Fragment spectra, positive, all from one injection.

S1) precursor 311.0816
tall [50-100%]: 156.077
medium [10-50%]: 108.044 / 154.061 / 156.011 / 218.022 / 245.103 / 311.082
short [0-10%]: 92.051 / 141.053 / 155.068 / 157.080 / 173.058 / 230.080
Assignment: [M+H]+ of C12H14N4O4S, probably Sulfadimethoxine, COc1cc(NS(=O)(=O)c2ccc(N)cc2)nc(OC)n1. Class: Benzene and substituted derivatives. It comes off at 288 s.
Fragment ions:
92.051: C6H6N+
108.044: C6H6NO+
154.061: C6H8N3O2+
156.011: C6H6NO2S+
156.077: C6H10N3O2+
218.022: C6H8N3O4S+ (loss of C6H7N)
245.103: C12H13N4O2+ (loss of H2O2S)
311.082: precursor
Candidates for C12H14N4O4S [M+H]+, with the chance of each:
0.79 Sulfadimethoxine, COc1cc(NS(=O)(=O)c2ccc(N)cc2)nc(OC)n1
0.09 sulphamoprine, COc1cc(OC)nc(NS(=O)(=O)c2ccc(N)cc2)n1
0.05 Sulfadoxine, COc1ncnc(NS(=O)(=O)c2ccc(N)cc2)c1OC
0.07 other

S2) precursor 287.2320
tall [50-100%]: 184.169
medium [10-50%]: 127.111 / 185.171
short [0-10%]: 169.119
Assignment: [M+H]+ of C15H30N2O3, probably carboxymethyl-dimethyl-[3-(octanoylamino)propyl]azanium, CCCCCCCC(=O)NCCC[N+](C)(C)CC(=O)[O-]. It comes off at 272 s.
Fragment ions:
127.111: C8H15O+
184.169: C11H22NO+
Candidates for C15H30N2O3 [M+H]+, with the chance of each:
0.82 carboxymethyl-dimethyl-[3-(octanoylamino)propyl]azanium, CCCCCCCC(=O)NCCC[N+](C)(C)CC(=O)[O-]
0.18 other

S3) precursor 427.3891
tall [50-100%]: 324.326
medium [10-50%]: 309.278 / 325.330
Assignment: [M+H]+ of C25H50N2O3; a weak lead is carboxymethyl-dimethyl-[3-(octadecanoylamino)propyl]azanium, CCCCCCCCCCCCCCCCCC(=O)NCCC[N+](C)(C)CC(=O)[O-] or something close to it. It comes off at 514 s.
Fragment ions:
309.278: C20H37O2+
324.326: C21H42NO+
Candidates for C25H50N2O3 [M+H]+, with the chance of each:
0.68 carboxymethyl-dimethyl-[3-(octadecanoylamino)propyl]azanium, CCCCCCCCCCCCCCCCCC(=O)NCCC[N+](C)(C)CC(=O)[O-]
0.06 CC(C)CCCCCCCCCCCCCCC(=O)NCCC[N+](C)(C)CC(=O)[O-]
0.26 other

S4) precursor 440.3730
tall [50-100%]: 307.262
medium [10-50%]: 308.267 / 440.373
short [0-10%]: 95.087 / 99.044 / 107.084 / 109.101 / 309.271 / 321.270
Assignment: Tentative composition C26H50NO4+. It comes off at 497 s.
Fragment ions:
95.087: C7H11+
99.044: C5H7O2+
107.084: C8H11+
109.101: C8H13+
307.262: C20H35O2+
440.373: precursor
Candidates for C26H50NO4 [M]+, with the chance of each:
0.17 CCCCCC=CCC=CCCCCCCCC(=O)OCC[N+](C)(C)CCOCCO (in silico)
0.83 other

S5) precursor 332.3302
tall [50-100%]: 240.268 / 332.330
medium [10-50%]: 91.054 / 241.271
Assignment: [M]+ of C23H42N; a weak lead is dodecyl-[(4-ethylphenyl)methyl]-dimethylazanium, CCCCCCCCCCCC[N+](C)(C)Cc1ccc(CC)cc1 or something close to it. A better scan would help confirm this. It comes off at 505 s.
Fragment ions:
91.054: C7H7+
240.268: C16H34N+ (loss of C7H8)
332.330: precursor
Candidates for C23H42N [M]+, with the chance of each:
0.54 dodecyl-[(4-ethylphenyl)methyl]-dimethylazanium, CCCCCCCCCCCC[N+](C)(C)Cc1ccc(CC)cc1
0.46 other

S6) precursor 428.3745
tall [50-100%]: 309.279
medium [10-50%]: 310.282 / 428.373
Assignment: [M]+ of C25H50NO4; a weak lead is CCCCCCCCC=CCCCCCCCC(=O)OCC[N+](C)(CCO)CCO or something close to it. It comes off at 497 s.
Fragment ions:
309.279: C20H37O2+
428.373: precursor
Candidates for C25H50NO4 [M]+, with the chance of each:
0.59 CCCCCCCCC=CCCCCCCCC(=O)OCC[N+](C)(CCO)CCO
0.41 other

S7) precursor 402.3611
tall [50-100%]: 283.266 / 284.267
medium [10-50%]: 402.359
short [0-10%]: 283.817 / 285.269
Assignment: [M]+ of C23H48NO4; a weak lead is 2-hexadecanoyloxyethyl-bis(2-hydroxyethyl)-methylazanium, CCCCCCCCCCCCCCCC(=O)OCC[N+](C)(CCO)CCO or something close to it. It comes off at 486 s.
Fragment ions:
283.266: C18H35O2+
402.359: precursor
Candidates, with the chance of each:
0.70 2-hexadecanoyloxyethyl-bis(2-hydroxyethyl)-methylazanium, CCCCCCCCCCCCCCCC(=O)OCC[N+](C)(CCO)CCO as [M]+
0.05 2-[2-[2-(methylamino)ethoxy]ethoxy]ethyl hexadecanoate, CCCCCCCCCCCCCCCC(=O)OCCOCCOCCNC as [M+H]+
0.25 other

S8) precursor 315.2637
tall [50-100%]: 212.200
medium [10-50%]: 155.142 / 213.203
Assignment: [M+H]+ of C17H34N2O3; best candidate, uncertain: 2-[3-(decanoylamino)propyl-dimethylazaniumyl]acetate, CCCCCCCCCC(=O)NCCC[N+](C)(C)CC(=O)[O-]. It comes off at 329 s.
Fragment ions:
155.142: C10H19O+
212.200: C13H26NO+
Candidates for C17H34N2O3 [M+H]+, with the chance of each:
0.54 2-[3-(decanoylamino)propyl-dimethylazaniumyl]acetate, CCCCCCCCCC(=O)NCCC[N+](C)(C)CC(=O)[O-]
0.46 other

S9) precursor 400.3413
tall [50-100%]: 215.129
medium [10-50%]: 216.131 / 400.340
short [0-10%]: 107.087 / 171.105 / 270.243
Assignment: Tentative composition C23H46NO4+. It comes off at 406 s.
Fragment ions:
107.087: C8H11+
215.129: C11H19O4+
270.243: C16H32NO2+
400.340: precursor
Candidates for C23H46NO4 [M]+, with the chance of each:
0.16 CCCC[N+](CCCC)(CCCC)CCOC(=O)C(C)(CC)CC(C)C(=O)O
0.84 other

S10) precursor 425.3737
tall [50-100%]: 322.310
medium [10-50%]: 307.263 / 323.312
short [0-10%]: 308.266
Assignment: [M+H]+ of C25H48N2O3; a weak lead is CCCCCCCCC=CCCCCCCCC(=O)NCCC[N+](C)(C)CC(=O)[O-] or something close to it. It comes off at 480 s.
Fragment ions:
307.263: C20H35O2+
322.310: C21H40NO+
Candidates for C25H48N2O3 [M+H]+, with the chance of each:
0.67 CCCCCCCCC=CCCCCCCCC(=O)NCCC[N+](C)(C)CC(=O)[O-]
0.33 other

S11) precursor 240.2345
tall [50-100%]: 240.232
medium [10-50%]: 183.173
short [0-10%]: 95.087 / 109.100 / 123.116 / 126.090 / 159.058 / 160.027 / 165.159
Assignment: C15H30NO+; most likely C15H29NO as [M+H]+. No structure assigned. It comes off at 376 s.
Fragment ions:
95.087: C7H11+
109.100: C8H13+
123.116: C9H15+
126.090: C7H12NO+
183.173: C12H23O+ (loss of C3H7N)
240.232: precursor

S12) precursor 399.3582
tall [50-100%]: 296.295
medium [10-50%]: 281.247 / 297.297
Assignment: Likely pendecamaine, CCCCCCCCCCCCCCCC(=O)NCCC[N+](C)(C)CC(=O)[O-] or a close isomer (C23H46N2O3, [M+H]+). Class: Carboxylic acids and derivatives. It comes off at 468 s.
Fragment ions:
281.247: C18H33O2+
296.295: C19H38NO+
Candidates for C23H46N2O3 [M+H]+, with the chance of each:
0.80 pendecamaine, CCCCCCCCCCCCCCCC(=O)NCCC[N+](C)(C)CC(=O)[O-]
0.20 other

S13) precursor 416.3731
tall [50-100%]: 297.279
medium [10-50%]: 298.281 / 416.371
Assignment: Tentative composition C24H50NO4+. It comes off at 506 s.
Fragment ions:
297.279: C19H37O2+
416.371: precursor
Candidates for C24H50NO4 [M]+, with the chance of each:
0.11 CCCCCCCCCCCCCCCCC(=O)OCC[N+](C)(CCO)CCO (in silico)
0.89 other

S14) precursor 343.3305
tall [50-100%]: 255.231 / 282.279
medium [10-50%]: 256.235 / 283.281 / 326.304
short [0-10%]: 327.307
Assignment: C20H43N2O2+; most likely C20H42N2O2 as [M+H]+. No structure assigned. It comes off at 459 s.
Fragment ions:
255.231: C16H31O2+ (loss of C4H12N2)
282.279: C18H36NO+ (loss of C2H7NO)
326.304: C20H40NO2+ (loss of NH3)
Candidates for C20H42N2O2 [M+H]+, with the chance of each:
0.30 N-[2-(2-hydroxyethylamino)ethyl]hexadecanamide, CCCCCCCCCCCCCCCC(=O)NCCNCCO
0.09 CCCCCCCCCCCCCCCC(=O)N(CCN)CCO (in silico)
0.61 other

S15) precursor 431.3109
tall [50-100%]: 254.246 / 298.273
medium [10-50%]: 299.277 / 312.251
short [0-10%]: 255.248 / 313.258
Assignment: [M+H]+ of C22H42N2O6; a weak lead is CCCCCCCCCCCCCC(=O)N(CCO)CCN(CC(=O)O)CC(=O)O or something close to it. Class: Carboxylic acids and derivatives. It comes off at 408 s.
Fragment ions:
254.246: C16H32NO+
298.273: C18H36NO2+
312.251: C18H34NO3+
Candidates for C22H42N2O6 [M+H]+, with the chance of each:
0.68 CCCCCCCCCCCCCC(=O)N(CCO)CCN(CC(=O)O)CC(=O)O
0.32 other

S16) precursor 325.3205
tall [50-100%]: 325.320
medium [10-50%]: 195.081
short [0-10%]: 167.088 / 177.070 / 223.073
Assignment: The ion is C20H41N2O+. A better scan would help confirm this. It comes off at 473 s.

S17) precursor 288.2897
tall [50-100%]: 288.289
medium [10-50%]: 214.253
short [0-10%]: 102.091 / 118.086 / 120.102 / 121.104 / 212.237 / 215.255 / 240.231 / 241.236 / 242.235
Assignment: [M]+ of C17H38NO2; a weak lead is 2,3-dihydroxypropyl-dodecyl-dimethylazanium, CCCCCCCCCCCC[N+](C)(C)CC(O)CO or something close to it. It comes off at 382 s.
Fragment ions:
102.091: C5H12NO+
118.086: C5H12NO2+
120.102: C5H14NO2+
212.237: C14H30N+ (loss of C3H8O2)
214.253: C14H32N+ (loss of C3H6O2)
240.231: C15H30NO+ (loss of C2H8O)
288.289: precursor
Candidates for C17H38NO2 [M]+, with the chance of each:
0.66 2,3-dihydroxypropyl-dodecyl-dimethylazanium, CCCCCCCCCCCC[N+](C)(C)CC(O)CO
0.34 other

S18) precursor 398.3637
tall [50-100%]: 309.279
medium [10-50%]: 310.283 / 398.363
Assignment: [M]+ of C24H48NO3; a weak lead is CCCCCCCCC=CCCCCCCCC(=O)OCC[N+](C)(C)CCO or something close to it. Class: Fatty Acyls. It comes off at 512 s.
Fragment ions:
309.279: C20H37O2+ (loss of C4H11NO)
398.363: precursor
Candidates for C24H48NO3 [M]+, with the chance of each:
0.58 CCCCCCCCC=CCCCCCCCC(=O)OCC[N+](C)(C)CCO
0.42 other

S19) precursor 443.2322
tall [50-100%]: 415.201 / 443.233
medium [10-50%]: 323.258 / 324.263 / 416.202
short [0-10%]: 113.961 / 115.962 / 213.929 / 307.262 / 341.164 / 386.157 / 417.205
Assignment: Tentative composition C28H31N2O3+. A better scan would help confirm this. It comes off at 426 s.
Fragment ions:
341.164: C23H21N2O+
415.201: C26H27N2O3+ (loss of C2H4)
443.233: precursor

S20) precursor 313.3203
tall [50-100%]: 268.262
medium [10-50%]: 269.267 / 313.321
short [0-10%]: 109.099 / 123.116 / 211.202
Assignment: Likely N-[3-(dimethylamino)propyl]tetradecanamide, CCCCCCCCCCCCCC(=O)NCCCN(C)C or a close isomer (C19H40N2O, [M+H]+). Class: Fatty Acyls. It comes off at 431 s.
Fragment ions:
109.099: C8H13+
123.116: C9H15+
268.262: C17H34NO+ (loss of C2H7N)
313.321: precursor
Candidates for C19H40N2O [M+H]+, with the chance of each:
0.81 N-[3-(dimethylamino)propyl]tetradecanamide, CCCCCCCCCCCCCC(=O)NCCCN(C)C
0.19 other

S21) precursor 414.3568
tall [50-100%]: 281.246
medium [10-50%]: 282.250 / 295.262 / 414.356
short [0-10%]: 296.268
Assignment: Tentative composition C24H48NO4+. It comes off at 485 s.
Fragment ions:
281.246: C18H33O2+
295.262: C19H35O2+
414.356: precursor
Candidates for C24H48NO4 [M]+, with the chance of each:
0.13 2-(3-acetyloxyheptadecanoyloxy)ethyl-trimethylazanium, CCCCCCCCCCCCCCC(CC(=O)OCC[N+](C)(C)C)OC(C)=O
0.05 CCCCCCCCCCCCCC(CC(=O)OCC[N+](C)(C)C)OC(=O)CC
0.82 other

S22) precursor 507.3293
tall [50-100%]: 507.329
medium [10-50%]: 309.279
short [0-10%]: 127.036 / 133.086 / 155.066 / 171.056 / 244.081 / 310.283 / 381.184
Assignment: The ion is C29H47O7+. A better scan would help confirm this. It comes off at 511 s.
Fragment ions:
309.279: C20H37O2+
507.329: precursor
Candidates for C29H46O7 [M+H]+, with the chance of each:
0.40 CCCCCCCC(=O)OC1CCC2(C)OC2C(O)C2=C(C)C(=O)OC2(OC)CC(C)=CCCC1C
0.60 other

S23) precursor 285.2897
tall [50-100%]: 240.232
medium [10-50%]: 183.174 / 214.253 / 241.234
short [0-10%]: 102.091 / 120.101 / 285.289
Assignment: Likely N-[3-(Dimethylamino)propyl]dodecanamide, CCCCCCCCCCCC(=O)NCCCN(C)C or a close isomer (C17H36N2O, [M+H]+). Class: Fatty Acyls. It comes off at 382 s.
Fragment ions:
102.091: C5H12NO+
183.174: C12H23O+
214.253: C14H32N+ (loss of C3H5NO)
240.232: C15H30NO+ (loss of C2H7N)
285.289: precursor
Candidates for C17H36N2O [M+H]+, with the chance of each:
0.87 N-[3-(Dimethylamino)propyl]dodecanamide, CCCCCCCCCCCC(=O)NCCCN(C)C
0.13 other

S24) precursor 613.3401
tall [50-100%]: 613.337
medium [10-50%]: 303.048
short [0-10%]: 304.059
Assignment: [M+Na]+ of C26H54O14; best candidate, uncertain: HO-PEG13-OH, OCCOCCOCCOCCOCCOCCOCCOCCOCCOCCOCCOCCOCCO. Class: Organooxygen compounds. This ion alone may not settle the call. It comes off at 247 s.

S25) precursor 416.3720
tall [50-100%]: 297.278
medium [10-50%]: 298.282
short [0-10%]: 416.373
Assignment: Tentative composition C24H50NO4+. It comes off at 510 s.
Fragment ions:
297.278: C19H37O2+
416.373: precursor
Candidates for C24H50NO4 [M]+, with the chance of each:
0.11 CCCCCCCCCCCCCCCCC(=O)OCC[N+](C)(CCO)CCO (in silico)
0.89 other

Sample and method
Organism listed for the study: Homo sapiens
Acquired on: maXis
This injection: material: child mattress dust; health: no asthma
Study: Mattress Dust
Keywords: asthma
